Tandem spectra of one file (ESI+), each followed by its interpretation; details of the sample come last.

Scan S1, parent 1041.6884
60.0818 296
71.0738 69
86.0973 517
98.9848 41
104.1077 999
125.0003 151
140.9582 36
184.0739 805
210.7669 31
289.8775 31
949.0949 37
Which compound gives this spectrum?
Fragments with one fitting formula: 104.1077 C5H14NO+, 86.0973 C5H12N+, 60.0818 C3H10N+. Commonly read as 104.1077 (choline), though other structures fit. RT = 650 s

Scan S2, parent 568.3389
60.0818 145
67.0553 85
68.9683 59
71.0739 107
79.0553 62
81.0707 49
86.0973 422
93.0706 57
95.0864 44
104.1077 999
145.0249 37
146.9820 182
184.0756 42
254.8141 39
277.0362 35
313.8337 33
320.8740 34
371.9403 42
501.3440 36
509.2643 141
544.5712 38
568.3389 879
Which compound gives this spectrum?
Tentatively the lipid LPC 20:3 (C28H52NO7P, [M+Na]+). Confidence 0.62. RT = 646 s

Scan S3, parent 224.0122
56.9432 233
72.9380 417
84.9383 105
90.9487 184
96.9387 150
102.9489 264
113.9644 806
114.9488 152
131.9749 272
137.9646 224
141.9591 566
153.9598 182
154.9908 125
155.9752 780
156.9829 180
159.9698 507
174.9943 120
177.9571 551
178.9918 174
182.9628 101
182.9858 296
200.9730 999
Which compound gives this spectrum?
Likely inorganic or metal-containing ion. Confidence 0.80. RT = 646 s

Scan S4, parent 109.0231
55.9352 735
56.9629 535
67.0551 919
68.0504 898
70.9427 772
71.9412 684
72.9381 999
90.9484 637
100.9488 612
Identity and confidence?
Likely inorganic or metal-containing ion. A better scan would help confirm this. Confidence 0.78. RT = 641 s

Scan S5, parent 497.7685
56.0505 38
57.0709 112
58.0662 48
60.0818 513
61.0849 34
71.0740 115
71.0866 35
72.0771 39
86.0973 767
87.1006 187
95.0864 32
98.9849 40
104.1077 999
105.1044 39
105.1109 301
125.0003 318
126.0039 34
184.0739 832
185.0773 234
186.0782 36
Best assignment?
Fragments with one fitting formula: 104.1077 C5H14NO+, 86.0973 C5H12N+, 60.0818 C3H10N+, 57.0709 C4H9+. Commonly read as 104.1077 (choline), though other structures fit. RT = 652 s

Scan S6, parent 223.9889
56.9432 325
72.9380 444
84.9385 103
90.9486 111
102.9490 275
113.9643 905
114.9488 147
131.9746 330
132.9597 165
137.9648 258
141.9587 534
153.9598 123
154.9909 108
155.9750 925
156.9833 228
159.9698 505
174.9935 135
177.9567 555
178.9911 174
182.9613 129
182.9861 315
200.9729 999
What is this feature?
Likely inorganic or metal-containing ion. Confidence 0.80. RT = 644 s

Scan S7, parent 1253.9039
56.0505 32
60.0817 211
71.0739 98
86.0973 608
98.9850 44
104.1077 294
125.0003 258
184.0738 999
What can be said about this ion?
Fragments with one fitting formula: 104.1077 C5H14NO+, 86.0973 C5H12N+, 60.0817 C3H10N+. Commonly read as 104.1077 (choline), though other structures fit. RT = 649 s

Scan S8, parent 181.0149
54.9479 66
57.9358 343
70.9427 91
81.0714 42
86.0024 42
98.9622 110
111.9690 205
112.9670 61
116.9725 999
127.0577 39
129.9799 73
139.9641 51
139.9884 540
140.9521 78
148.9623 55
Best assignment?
Likely inorganic or metal-containing ion. Confidence 0.80. RT = 642 s

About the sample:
MS platform: Q Exactive
Study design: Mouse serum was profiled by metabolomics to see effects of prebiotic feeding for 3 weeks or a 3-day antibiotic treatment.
This injection: run type: pooled QC
Dataset: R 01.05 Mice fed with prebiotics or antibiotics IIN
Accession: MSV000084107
